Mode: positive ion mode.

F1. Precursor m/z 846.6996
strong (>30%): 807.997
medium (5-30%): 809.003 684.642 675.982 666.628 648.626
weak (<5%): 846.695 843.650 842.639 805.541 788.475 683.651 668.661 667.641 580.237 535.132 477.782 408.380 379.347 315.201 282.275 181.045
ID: Best ion formula, uncertain: C48H96NO10+. A better scan would help confirm this. Much of the strong signal is not assigned to this ion. RT = 535 s

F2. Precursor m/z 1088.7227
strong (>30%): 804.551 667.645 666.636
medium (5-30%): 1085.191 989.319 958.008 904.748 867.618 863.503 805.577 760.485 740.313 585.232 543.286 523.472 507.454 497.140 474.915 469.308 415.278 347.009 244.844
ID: Best ion formula, uncertain: C54H107NO18P+. RT = 536 s.
Peak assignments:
  666.636: C42H84NO4+
  804.551: C43H81O11P+•
  805.577: C40H86O13P+
Candidates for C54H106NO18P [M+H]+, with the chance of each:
  MIPC t18:0/24:0, CCCCCCCCCCCCCCCCCCCCCCC(O)C(=O)NC(COP(=O)(O)OC1C(O)C(O)C(O)C(O)C1OC1OC(CO)C(O)C(O)C1O)C(O)C(O)CCCCCCCCCCCCCC, p=0.29
  MIPC t20:0/22:0, CCCCCCCCCCCCCCCCCCCCC(O)C(=O)NC(COP(=O)(O)OC1C(O)C(O)C(O)C(O)C1OC1OC(CO)C(O)C(O)C1O)C(O)C(O)CCCCCCCCCCCCCCCC, p=0.09
  none of these, p=0.62

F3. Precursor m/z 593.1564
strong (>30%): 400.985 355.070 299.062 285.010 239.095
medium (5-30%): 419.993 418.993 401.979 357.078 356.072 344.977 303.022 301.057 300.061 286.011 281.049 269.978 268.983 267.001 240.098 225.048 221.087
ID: Reads as siloxane background ion. RT = 545 s

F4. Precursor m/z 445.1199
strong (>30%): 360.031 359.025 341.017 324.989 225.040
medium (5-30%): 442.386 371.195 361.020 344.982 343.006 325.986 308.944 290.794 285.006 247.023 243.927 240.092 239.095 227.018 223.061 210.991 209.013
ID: Reads as siloxane background ion. RT = 545 s

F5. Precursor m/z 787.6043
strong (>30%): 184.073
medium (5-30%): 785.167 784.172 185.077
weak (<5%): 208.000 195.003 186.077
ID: Composition C44H85NO8P+; not identified further. Likely class: Glycerophospholipids. What was isolated is the M+1 isotope of that ion. RT = 548 s

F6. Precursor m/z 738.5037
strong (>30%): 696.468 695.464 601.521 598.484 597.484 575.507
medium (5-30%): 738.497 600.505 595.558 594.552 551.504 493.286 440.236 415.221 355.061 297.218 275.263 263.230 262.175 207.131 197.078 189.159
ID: Best ion formula, uncertain: C39H74NNaO8P+. RT = 549 s

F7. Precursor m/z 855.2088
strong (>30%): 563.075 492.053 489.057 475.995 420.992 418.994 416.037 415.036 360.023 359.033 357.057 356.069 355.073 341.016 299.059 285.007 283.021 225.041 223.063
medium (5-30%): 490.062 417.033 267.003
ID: Best ion formula, uncertain: C42H40NaO18+. A better scan would help confirm this. RT = 550 s.
Peak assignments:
  283.021: C13H8NaO6+
  285.007: C5H10NaO12+
  299.059: C7H16NaO11+
  356.069: C22H12O5+•
  357.057: C16H14NaO8+
  416.037: C19H12O11+•
  489.057: C27H14NaO8+
  492.053: C21H16O14+•

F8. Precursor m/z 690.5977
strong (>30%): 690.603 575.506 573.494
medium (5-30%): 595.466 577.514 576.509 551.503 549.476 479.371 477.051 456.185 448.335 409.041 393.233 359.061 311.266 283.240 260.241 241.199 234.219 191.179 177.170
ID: Best ion formula, uncertain: C41H81NNaO5+. This ion alone may not settle the call. RT = 554 s

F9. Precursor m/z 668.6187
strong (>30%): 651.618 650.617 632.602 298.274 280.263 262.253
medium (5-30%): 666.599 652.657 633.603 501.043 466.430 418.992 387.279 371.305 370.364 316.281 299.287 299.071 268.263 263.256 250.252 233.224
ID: Likely the lipid Cer 41:1;O4 (C41H81NO5, [M+H]+). RT = 556 s.
Peak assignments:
  250.252: C17H32N+
  262.253: C18H32N+
  268.263: C17H34NO+
  280.263: C18H34NO+
  298.274: C18H36NO2+

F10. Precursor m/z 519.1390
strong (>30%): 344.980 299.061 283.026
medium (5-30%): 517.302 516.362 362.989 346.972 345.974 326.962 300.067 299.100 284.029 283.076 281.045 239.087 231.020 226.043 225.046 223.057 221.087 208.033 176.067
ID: Reads as siloxane background ion. RT = 561 s

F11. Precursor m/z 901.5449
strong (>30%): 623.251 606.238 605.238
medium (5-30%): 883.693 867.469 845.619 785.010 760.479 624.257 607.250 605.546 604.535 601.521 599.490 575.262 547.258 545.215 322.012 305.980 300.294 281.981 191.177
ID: Best ion formula, uncertain: C55H73N4O7+. RT = 561 s.
Peak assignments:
  545.215: C30H31N3O7+•
  547.258: C35H35N2O4+
  605.238: C35H33N4O6+
  606.238: C36H34N2O7+•
  623.251: C35H35N4O7+
  624.257: C35H36N4O7+•
Candidates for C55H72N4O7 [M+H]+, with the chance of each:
  C=Cc1c(C)c2cc3nc(c4c5[nH]c(cc6nc(cc1[nH]2)C(C=O)=C6CC)c(C)c5C(=O)C4(O)C(=O)OC)C(CCC(=O)OCC=C(C)CCCC(C)CCCC(C)CCCC(C)C)C3C, p=0.13
  C=CC1=C(C)C2=NC1=CC1=NC(=C(CC)C1=CO)C=c1[nH]c3c(c1C)C(=O)C(O)(C(=O)OC)C=3C1=NC(=C2)C(C)C1CCC(=O)OCC=C(C)CCCC(C)CCCC(C)CCCC(C)C, p=0.04
  none of these, p=0.83

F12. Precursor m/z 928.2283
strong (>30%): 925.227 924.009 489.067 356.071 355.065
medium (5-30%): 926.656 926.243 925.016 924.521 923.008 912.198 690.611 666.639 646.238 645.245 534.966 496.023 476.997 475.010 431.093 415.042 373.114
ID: Reads as siloxane background ion. A better scan would help confirm this. RT = 565 s

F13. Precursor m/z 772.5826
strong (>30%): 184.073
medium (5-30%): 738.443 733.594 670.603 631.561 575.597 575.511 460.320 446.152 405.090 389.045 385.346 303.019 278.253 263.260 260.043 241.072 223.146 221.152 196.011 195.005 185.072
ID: Best ion formula, uncertain: C43H83NO8P+. Likely class: Glycerophospholipids. RT = 568 s.
Peak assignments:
  184.073: C5H15NO4P+
  195.005: C5H8O6P+
  223.146: C10H24O3P+
  385.346: C27H45O+
  460.320: C24H47NO5P+

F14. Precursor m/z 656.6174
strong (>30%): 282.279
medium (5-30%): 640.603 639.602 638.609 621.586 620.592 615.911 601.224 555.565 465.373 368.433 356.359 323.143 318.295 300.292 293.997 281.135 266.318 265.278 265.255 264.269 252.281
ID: Likely the lipid Cer 40:0;O4 (C40H81NO5, [M+H]+). RT = 573 s.
Peak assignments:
  264.269: C18H34N+
  282.279: C18H36NO+
  638.609: C40H80NO4+ (loss of H2O)

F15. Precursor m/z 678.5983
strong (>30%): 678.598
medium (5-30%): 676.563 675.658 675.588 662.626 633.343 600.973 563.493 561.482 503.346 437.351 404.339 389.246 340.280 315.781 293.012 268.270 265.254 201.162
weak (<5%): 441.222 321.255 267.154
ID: Composition C40H81NNaO5+; not identified further. This ion alone may not settle the call. RT = 578 s

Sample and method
Mass spectrometer: maXis
Method: C18 reversed phase, ESI, maXis Q-TOF
Run type: blank
Study: NSF T septentrionalis Fungus Gardens Extracts 01
